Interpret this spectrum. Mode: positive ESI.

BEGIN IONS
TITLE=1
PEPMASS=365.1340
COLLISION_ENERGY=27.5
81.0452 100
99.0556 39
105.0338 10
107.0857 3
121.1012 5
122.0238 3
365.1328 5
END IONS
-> Ranked ion formulas (unconfirmed): C17H21N2O7+ 0.67. Top candidate: [M+H]+ of C17H20N2O7. Assuming C17H21N2O7+: peaks explained: 121.1012 C9H13+, 105.0338 C7H5O+, 99.0556 C4H7N2O+, 81.0452 C4H5N2+.

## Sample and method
Organism listed for the study: Prunus persica
Instrument: Q Exactive
Project: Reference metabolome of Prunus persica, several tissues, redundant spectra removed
